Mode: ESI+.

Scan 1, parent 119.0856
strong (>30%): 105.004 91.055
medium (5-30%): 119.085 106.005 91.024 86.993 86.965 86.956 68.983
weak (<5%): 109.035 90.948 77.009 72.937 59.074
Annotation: Mass differences fit C2H4 to 91.055. Small ions: 91.055 C7H7+. Often a marker: 91.055 (benzyl or tropylium); isomers are possible. RT 1073 s.

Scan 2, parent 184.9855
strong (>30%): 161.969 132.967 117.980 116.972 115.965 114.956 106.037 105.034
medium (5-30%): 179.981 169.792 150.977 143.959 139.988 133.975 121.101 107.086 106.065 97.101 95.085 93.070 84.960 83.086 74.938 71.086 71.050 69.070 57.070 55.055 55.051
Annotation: Reads as inorganic or metal-containing ion. Confidence 0.80. RT 1073 s.

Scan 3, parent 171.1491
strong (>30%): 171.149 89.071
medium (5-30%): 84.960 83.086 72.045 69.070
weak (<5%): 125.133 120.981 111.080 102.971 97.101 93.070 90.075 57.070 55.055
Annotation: Tentatively 3-Cyclohexyl-1,1-dimethylurea, CN(C)C(=O)NC1CCCCC1 (C9H18N2O, [M+H]+). Confidence 0.62. RT 1074 s.
Assigned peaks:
55.055 C4H7+
69.070 C5H9+
72.045 C3H6NO+
83.086 C6H11+
89.071 C3H9N2O+
97.101 C7H13+
171.149 precursor
Chance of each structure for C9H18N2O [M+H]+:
3-Cyclohexyl-1,1-dimethylurea, CN(C)C(=O)NC1CCCCC1 (0.62)
none of these (0.38)

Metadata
Sample origin: Pavona decussata
Acquired on: ThermoTM Q-ExactiveTM mass spectrometer
Preparation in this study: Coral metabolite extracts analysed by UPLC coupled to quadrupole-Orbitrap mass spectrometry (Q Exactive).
Run details: material: coral
Project: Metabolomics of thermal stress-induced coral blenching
